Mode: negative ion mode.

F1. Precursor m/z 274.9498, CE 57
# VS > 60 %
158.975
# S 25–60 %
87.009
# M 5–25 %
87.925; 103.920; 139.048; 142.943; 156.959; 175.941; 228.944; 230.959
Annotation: Likely inorganic or metal-containing ion. Observed at 5.3 min.

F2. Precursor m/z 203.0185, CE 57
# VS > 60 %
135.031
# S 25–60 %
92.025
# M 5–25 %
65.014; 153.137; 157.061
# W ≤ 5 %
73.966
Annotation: Ion formula probably C6H4N4NaO3-. This ion alone may not settle the call. Observed at 4.8 min.
Assigned peaks: 65.014: C3HN2-; 92.025: C4H2N3-; 135.031: C5H3N4O-

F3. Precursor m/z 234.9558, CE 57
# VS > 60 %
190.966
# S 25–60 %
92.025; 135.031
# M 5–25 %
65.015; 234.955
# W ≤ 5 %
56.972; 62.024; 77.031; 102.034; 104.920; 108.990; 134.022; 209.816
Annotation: Precursor loses CO2 to 190.966. No formula scored well. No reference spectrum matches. Observed at 4.9 min.

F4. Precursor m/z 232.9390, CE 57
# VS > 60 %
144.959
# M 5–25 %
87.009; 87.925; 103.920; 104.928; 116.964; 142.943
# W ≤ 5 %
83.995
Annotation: Likely inorganic or metal-containing ion. Observed at 5.2 min.

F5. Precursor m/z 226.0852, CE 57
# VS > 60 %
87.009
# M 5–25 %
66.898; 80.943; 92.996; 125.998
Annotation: Formula candidates: C8H17ClNO4- 0.22; C7H17NO5P- 0.15. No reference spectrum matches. Observed at 5.2 min.

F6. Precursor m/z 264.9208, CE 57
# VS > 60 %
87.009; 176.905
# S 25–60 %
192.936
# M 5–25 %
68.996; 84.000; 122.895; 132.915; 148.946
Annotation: Likely inorganic or metal-containing ion. Observed at 5.3 min.

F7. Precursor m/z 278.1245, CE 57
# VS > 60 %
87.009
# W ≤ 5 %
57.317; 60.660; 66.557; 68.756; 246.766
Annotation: Ion formula C11H20NO7-; adduct and structure open. A better scan would help confirm this. Observed at 5.3 min.
Assigned peaks: 87.009: C3H3O3-

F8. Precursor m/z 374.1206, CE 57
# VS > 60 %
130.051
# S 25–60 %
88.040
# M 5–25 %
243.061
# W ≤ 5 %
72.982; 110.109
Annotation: Formula candidates: C14H20N3O9- 0.75; C20H18F2NO4- 0.23. Top candidate: [M-H]- of C14H21N3O9. Under C14H20N3O9-: fragments: 243.061 C9H11N2O6-, 130.051 C5H8NO3-, 88.040 C3H6NO2-. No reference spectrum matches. Observed at 4.8 min.

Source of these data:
Sample origin: Homo sapiens
Mass spectrometer: Thermo Q Exactive HF hybrid Orbitrap
Run details: treatment: mock infection (DMEM only); material: A549 cells; time: 4 days; strain: A549; genotype: Human
Dataset: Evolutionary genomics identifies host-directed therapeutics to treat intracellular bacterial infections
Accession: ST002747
